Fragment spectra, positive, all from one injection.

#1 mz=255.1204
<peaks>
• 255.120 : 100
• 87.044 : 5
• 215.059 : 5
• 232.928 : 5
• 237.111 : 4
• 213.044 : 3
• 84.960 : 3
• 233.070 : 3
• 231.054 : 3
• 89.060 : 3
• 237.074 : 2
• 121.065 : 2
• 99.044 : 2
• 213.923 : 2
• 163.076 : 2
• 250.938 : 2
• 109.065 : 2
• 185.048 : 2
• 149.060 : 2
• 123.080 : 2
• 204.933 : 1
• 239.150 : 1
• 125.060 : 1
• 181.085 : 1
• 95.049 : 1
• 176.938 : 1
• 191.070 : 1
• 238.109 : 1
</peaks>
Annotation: C11H20NaO5+; most likely C11H20O5 as [M+Na]+. No structure assigned. RT = 0.8 min

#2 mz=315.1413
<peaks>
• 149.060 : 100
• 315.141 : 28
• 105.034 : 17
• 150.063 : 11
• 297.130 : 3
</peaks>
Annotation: No confident match or formula. RT = 0.9 min

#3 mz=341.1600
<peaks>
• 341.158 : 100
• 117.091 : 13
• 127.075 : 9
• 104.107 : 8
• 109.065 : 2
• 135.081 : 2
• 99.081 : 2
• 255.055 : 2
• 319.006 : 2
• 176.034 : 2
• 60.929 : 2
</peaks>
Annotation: Candidate ion formulas, none certain: C18H21N4O3+ (79% of fragment height). By mass alone: 117.091 C6H13O2+, 104.107 C5H14NO+, 99.081 C6H11O+. RT = 0.9 min

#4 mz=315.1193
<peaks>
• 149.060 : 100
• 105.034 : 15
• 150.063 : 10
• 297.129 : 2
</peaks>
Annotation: Candidate ion formulas, none certain: C13H19N2O7+ (92% of fragment height). RT = 0.9 min

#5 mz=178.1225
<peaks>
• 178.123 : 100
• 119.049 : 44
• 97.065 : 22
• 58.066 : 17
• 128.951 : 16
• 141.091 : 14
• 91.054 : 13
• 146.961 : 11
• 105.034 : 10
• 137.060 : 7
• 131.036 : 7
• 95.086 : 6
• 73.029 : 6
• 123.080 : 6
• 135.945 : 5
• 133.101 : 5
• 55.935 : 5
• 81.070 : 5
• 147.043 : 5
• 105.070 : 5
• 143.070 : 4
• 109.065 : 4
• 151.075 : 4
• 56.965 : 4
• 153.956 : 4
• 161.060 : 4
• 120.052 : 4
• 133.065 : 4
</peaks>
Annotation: [M]+ of C11H16NO; best candidate, uncertain: trimethyl(phenacyl)azanium, C[N+](C)(C)CC(=O)c1ccccc1. RT = 0.9 min.
Peaks:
- 58.066 C3H8N+ (loss of C8H8O)
- 81.070 C6H9+ (loss of C5H7NO)
- 91.054 C7H7+ (loss of C4H9NO)
- 95.086 C7H11+ (loss of C4H5NO)
- 97.065 C6H9O+ (loss of C5H7N)
- 105.034 C7H5O+ (loss of C4H11N)
- 105.070 C8H9+ (loss of C3H7NO)
- 109.065 C7H9O+ (loss of C4H7N)
- 119.049 C8H7O+ (loss of C3H9N)
- 133.065 C9H9O+ (loss of C2H7N)
- 133.101 C10H13+ (loss of CH3NO)
- 178.123 C11H16NO+ precursor
Possible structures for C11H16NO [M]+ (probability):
- trimethyl(phenacyl)azanium, C[N+](C)(C)CC(=O)c1ccccc1 0.64
- not listed 0.36

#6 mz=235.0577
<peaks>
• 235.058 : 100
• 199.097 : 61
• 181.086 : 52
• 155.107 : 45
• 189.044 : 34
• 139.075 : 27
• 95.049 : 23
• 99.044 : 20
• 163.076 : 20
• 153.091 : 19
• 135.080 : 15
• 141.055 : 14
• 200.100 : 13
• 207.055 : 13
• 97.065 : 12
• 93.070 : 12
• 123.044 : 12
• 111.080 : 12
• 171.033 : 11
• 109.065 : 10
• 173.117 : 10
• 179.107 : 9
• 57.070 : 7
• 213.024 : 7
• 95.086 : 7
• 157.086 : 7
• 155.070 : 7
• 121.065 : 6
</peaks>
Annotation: Ion formula probably C10H12NaO5+. Another ion of the same compound would help confirm this. RT = 0.9 min

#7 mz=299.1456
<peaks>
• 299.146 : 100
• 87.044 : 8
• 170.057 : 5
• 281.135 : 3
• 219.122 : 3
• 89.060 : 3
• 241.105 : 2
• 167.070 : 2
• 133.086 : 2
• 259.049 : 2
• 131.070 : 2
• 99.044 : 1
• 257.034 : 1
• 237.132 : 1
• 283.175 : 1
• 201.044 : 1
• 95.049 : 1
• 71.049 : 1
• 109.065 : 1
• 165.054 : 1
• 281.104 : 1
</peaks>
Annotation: Neutral losses: H2O to 281.135. By mass alone: 99.044 C5H7O2+, 89.060 C4H9O2+, 87.044 C4H7O2+, 71.049 C4H7O+. RT = 0.9 min

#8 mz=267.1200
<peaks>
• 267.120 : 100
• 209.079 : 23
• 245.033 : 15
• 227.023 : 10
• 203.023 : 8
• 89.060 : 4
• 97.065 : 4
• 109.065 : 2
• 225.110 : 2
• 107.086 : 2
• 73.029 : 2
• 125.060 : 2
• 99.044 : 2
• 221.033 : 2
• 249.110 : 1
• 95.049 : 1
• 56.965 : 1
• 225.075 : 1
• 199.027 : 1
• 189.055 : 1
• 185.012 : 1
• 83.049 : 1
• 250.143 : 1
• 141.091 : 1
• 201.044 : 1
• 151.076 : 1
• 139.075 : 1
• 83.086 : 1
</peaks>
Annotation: C12H20NaO5+; most likely C12H20O5 as [M+Na]+. No structure assigned. RT = 0.9 min

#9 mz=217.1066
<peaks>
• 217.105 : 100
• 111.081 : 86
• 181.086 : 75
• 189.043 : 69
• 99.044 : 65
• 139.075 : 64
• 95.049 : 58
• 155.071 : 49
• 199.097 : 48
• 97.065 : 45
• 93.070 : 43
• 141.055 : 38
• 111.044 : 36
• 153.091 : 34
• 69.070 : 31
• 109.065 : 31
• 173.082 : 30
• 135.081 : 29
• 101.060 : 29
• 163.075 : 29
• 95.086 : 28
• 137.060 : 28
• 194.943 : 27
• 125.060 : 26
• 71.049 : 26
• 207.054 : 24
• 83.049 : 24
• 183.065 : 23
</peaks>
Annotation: Neutral losses: H2O to 199.097, 2 H2O to 181.086, 3 H2O to 163.075, CH2O2 + H2O to 153.091. By mass alone: 155.071 C8H11O3+, 125.060 C7H9O2+, 109.065 C7H9O+, 95.086 C7H11+, 93.070 C7H9+, 71.049 C4H7O+, 69.070 C5H9+. RT = 0.9 min

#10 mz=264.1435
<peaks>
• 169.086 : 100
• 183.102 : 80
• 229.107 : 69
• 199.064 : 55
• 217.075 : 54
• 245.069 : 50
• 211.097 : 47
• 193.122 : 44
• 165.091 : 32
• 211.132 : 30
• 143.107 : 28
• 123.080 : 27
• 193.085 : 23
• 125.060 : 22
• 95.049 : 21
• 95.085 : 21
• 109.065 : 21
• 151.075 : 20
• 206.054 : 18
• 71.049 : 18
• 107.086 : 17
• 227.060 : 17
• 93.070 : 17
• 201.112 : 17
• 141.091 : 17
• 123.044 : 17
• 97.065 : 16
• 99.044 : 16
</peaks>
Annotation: Ion formula probably C11H22NO6+. RT = 1.0 min.
Peaks:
- 71.049 C4H7O+ (loss of C7H15NO5)
- 93.070 C7H9+ (loss of C4H13NO6)
- 95.049 C6H7O+ (loss of C5H15NO5)
- 95.085 C7H11+ (loss of C4H11NO6)
- 97.065 C6H9O+ (loss of C5H13NO5)
- 99.044 C5H7O2+ (loss of C6H15NO4)
- 107.086 C8H11+ (loss of C3H11NO6)
- 109.065 C7H9O+ (loss of C4H13NO5)
- 123.044 C7H7O2+ (loss of C4H15NO4)
- 125.060 C7H9O2+ (loss of C4H13NO4)
- 141.091 C8H13O2+ (loss of C3H9NO4)
- 143.107 C8H15O2+ (loss of C3H7NO4)
- 151.075 C9H11O2+ (loss of C2H11NO4)
- 165.091 C10H13O2+ (loss of CH9NO4)
- 169.086 C9H13O3+ (loss of C2H9NO3)
- 183.102 C10H15O3+ (loss of CH7NO3)
- 193.085 C11H13O3+ (loss of H9NO3)
- 201.112 C10H17O4+ (loss of CH5NO2)
- 211.097 C11H15O4+ (loss of 2 H2O + NH3)
- 229.107 C11H17O5+ (loss of H2O + NH3)

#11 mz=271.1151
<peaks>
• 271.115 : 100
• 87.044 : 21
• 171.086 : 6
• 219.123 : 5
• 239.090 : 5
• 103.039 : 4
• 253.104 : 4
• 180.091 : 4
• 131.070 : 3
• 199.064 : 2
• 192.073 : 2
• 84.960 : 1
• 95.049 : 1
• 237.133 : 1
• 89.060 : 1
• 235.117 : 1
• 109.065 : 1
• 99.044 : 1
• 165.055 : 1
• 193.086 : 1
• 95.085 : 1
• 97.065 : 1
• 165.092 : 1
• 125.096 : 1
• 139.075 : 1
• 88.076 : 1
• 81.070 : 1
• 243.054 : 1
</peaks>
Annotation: Ion formula probably C11H20NaO6+. RT = 1.0 min.
Peaks:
- 81.070 C6H9+ (loss of C5H11NaO6)
- 87.044 C4H7O2+ (loss of C7H13NaO4)
- 89.060 C4H9O2+ (loss of C7H11NaO4)
- 95.049 C6H7O+ (loss of C5H13NaO5)
- 95.085 C7H11+ (loss of C4H9NaO6)
- 97.065 C6H9O+ (loss of C5H11NaO5)
- 99.044 C5H7O2+ (loss of C6H13NaO4)
- 103.039 C4H7O3+ (loss of C7H13NaO3)
- 109.065 C7H9O+ (loss of C4H11NaO5)
- 131.070 C6H11O3+ (loss of C5H9NaO3)
- 139.075 C8H11O2+ (loss of C3H9NaO4)
- 165.055 C9H9O3+ (loss of C2H11NaO3)
- 165.092 C10H13O2+ (loss of CH7NaO4)
- 193.086 C11H13O3+ (loss of H7NaO3)
- 219.123 C10H19O5+ (loss of CHNaO)
- 235.117 C10H19O6+ (loss of CHNa)
- 239.090 C10H16NaO5+ (loss of CH4O)
- 253.104 C11H18NaO5+ (loss of H2O)
- 271.115 C11H20NaO6+ precursor

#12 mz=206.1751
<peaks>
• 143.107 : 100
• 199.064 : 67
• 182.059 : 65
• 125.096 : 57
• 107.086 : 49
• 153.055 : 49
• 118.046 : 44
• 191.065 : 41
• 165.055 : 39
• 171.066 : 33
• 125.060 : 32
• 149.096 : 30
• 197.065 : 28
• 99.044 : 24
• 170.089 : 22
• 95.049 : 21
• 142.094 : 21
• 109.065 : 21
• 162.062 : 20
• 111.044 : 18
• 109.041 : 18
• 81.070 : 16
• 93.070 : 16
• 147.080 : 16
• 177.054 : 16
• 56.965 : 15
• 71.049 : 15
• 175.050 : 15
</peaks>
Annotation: C10H24NO3+; most likely C10H20O3 as [M+NH4]+. No structure assigned. Some main peaks are unassigned, so the spectrum may be mixed. RT = 1.0 min

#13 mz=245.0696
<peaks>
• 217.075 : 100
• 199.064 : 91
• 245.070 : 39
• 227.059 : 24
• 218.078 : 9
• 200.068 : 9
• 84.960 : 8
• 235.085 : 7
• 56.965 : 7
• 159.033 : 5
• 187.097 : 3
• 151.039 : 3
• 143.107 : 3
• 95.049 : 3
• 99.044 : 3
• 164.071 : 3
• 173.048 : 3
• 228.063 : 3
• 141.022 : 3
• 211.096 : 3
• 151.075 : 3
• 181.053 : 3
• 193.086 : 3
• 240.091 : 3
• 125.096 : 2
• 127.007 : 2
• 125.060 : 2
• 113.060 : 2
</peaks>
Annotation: Likely metal adduct ion. RT = 1.0 min

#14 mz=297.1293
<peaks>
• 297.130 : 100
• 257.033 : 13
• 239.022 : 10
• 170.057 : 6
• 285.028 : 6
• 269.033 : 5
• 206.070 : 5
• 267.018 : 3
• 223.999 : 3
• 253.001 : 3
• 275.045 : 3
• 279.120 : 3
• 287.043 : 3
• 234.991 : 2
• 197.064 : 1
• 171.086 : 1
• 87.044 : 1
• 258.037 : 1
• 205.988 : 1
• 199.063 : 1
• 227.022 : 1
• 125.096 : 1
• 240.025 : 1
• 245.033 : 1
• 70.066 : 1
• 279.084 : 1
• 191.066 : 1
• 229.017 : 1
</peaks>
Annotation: Neutral losses: H2O to 279.120. By mass alone: 87.044 C4H7O2+, 70.066 C4H8N+. RT = 1.0 min

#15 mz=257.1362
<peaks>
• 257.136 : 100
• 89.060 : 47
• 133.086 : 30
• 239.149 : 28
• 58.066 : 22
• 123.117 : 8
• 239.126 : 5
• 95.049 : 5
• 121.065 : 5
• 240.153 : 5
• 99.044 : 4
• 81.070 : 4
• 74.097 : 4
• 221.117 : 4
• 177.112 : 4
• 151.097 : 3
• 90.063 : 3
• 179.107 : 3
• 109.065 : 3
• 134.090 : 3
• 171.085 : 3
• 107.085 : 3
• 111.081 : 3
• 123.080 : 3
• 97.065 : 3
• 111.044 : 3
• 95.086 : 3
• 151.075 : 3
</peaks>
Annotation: Neutral losses: H2O to 239.126. By mass alone: 107.085 C8H11+, 95.086 C7H11+, 89.060 C4H9O2+, 81.070 C6H9+, 74.097 C4H12N+, 58.066 C3H8N+. RT = 1.0 min

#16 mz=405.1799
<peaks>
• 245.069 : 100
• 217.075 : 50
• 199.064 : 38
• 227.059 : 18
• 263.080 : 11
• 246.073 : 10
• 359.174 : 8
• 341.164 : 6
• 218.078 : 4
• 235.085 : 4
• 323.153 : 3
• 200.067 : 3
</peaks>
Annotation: Candidate ion formulas, none certain: C16H29N4O6S+ (95% of fragment height). RT = 1.0 min

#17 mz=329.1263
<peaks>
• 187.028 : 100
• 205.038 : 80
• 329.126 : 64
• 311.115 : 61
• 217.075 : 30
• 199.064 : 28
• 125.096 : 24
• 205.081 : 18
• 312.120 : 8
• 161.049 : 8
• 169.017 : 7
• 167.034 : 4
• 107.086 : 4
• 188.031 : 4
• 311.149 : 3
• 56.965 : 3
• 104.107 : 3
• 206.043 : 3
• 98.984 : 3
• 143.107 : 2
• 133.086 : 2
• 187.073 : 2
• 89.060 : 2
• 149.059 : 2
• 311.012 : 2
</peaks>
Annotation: Candidate ion formulas, none certain: C15H22ClN2O4+ (80% of fragment height). Neutral losses: H2O to 311.115. RT = 1.0 min

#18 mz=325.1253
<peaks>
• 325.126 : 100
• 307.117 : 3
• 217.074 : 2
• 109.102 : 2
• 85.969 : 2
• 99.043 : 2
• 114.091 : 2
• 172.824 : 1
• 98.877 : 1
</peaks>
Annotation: Ion formula probably C14H22NaO7+. A better scan would help confirm this. RT = 1.0 min

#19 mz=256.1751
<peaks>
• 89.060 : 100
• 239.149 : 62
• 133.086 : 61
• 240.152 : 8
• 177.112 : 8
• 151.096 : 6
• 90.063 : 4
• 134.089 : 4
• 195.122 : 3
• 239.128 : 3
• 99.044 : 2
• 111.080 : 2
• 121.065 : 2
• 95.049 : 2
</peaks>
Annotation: Likely pentaethylene glycol, OCCOCCOCCOCCOCCO (C10H22O6, [M+NH4]+). Class: Organooxygen compounds. RT = 1.1 min.
Peaks:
- 89.060 C4H9O2+ (piece *CCOCCO)
- 133.086 C6H13O3+ (piece *CCOCCOCCO)
- 151.096 C6H15O4+ (piece *OCCOCCOCCO)
- 177.112 C8H17O4+ (piece *CCOCCOCCOCCO)
- 239.149 C10H23O6+ (loss of NH3)
Possible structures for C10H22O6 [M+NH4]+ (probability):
- pentaethylene glycol, OCCOCCOCCOCCOCCO 0.90
- not listed 0.10

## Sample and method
Source: Homo sapiens
Mass spectrometer: Q Exactive
Run details: method: C18 reverse phase, positive ESI, Q Exactive; material: arm skin swab; extract: ethanol-water (9:1); time: day 4
